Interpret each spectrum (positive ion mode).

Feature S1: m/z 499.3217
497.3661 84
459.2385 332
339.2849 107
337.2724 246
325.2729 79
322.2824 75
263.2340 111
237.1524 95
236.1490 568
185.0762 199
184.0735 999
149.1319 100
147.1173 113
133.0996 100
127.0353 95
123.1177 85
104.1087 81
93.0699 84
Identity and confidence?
Mass differences fit C6H10O5 to 337.2724. Fragments with one fitting formula: 149.1319 C11H17+, 147.1173 C11H15+, 93.0699 C7H9+. RT = 448 s

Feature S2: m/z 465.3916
411.3622 36
327.2884 232 C20H39O3+
296.2934 56
203.1430 101 C14H19O+
190.1283 102
189.1273 696 C13H17O+
175.1107 110 C12H15O+
174.1038 37
150.0984 140
149.0953 999 C10H13O+
What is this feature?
Ion C29H53O4+, likely [M+H]+ of C29H52O4; structure open. RT = 455 s

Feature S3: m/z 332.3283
332.3275 68 precursor
330.3315 50
289.0742 31
212.2370 385 C14H30N+
203.1027 40
171.0813 33
120.0883 131
119.0854 999 C9H11+
117.0715 212
104.0571 42
92.0606 32
91.0545 61 C7H7+
Best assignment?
[M]+ of C23H42N; a weak lead is dodecyl-[(4-ethylphenyl)methyl]-dimethylazanium, CCCCCCCCCCCC[N+](C)(C)Cc1ccc(CC)cc1 or something close to it. A better scan would help confirm this. RT = 456 s.
Candidates for C23H42N [M]+, with the chance of each: dodecyl-[(4-ethylphenyl)methyl]-dimethylazanium, CCCCCCCCCCCC[N+](C)(C)Cc1ccc(CC)cc1 (53%); something else (47%)

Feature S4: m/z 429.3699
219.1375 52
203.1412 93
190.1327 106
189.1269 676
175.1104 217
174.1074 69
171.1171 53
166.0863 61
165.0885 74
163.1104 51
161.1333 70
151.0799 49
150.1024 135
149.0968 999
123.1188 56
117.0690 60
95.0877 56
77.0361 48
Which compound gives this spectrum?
Tentative composition C29H49O2+. A better scan would help confirm this. RT = 456 s

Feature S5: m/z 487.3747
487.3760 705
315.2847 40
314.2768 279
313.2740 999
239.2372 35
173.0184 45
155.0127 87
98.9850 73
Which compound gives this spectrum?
Ranked ion formulas (unconfirmed): C31H51O4+ (score 0.54, explains 43%). RT = 462 s

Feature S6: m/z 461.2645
336.2574 126
335.2575 999 C21H35O3+
261.2213 90 C18H29O+
217.1932 72
183.0424 123
165.0898 248 C10H13O2+
163.1521 80
161.1335 124
155.0081 146
149.1314 73 C11H17+
149.0955 118 C10H13O+
147.1176 105
135.1169 71 C10H15+
133.1018 90 C10H13+
121.1019 154 C9H13+
109.1002 98 C8H13+
98.9834 218 H4O4P+
95.0855 188 C7H11+
What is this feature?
[M+H]+ of C23H41O7P; a weak lead is CCC=CCC=CCC=CCCCCCCCC(=O)OCC(O)COP(=O)(O)OCC or something close to it. Likely class: Glycerophospholipids. A better scan would help confirm this. RT = 462 s.
Candidates for C23H41O7P [M+H]+, with the chance of each: CCC=CCC=CCC=CCCCCCCCC(=O)OCC(O)COP(=O)(O)OCC (36%); CCC=CCC=CCC=CCCCCCCCC(=O)OC(CO)COP(=O)(O)OCC (in silico) (3%); something else (61%)

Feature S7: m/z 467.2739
411.3594 73
328.2908 115
327.2860 615
314.2699 47
313.2718 113 C19H37O3+
296.2910 110
203.1441 135
190.1303 149
189.1277 857 C13H17O+
176.1133 34
175.1124 168 C12H15O+
174.1089 33
155.0101 260 C3H8O5P+
150.0981 162
149.0957 999 C10H13O+
119.0883 32
111.1141 38
109.1007 64 C8H13+
Which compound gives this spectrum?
Tentatively the lipid LPG 16:0 (C22H45O9P, [M+H-H2O]+). This ion alone may not settle the call. RT = 463 s

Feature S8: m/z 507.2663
507.2660 488 precursor
505.2251 69
489.2565 75 C22H43NaO8P+ loss of H2O
433.2245 88
415.2280 119
353.2672 69
315.2720 75
314.2774 161
313.2748 798
313.2370 77 C18H33O4+
269.0385 196
196.0030 62
195.0025 999 C3H9NaO6P+
184.0750 70
176.9942 304
165.0898 189 C10H13O2+
109.1022 81
95.0855 87 C7H11+
What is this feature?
Likely the lipid LPG 16:0 (C22H45O9P, [M+Na]+). A better scan would help confirm this. RT = 463 s

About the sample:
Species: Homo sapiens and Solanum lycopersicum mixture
Instrument: maXis
Extract: 70/30 methanol/water, SPE Oasis HLB
Material: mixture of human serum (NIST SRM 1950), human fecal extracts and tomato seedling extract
Serum percent: 0
Study: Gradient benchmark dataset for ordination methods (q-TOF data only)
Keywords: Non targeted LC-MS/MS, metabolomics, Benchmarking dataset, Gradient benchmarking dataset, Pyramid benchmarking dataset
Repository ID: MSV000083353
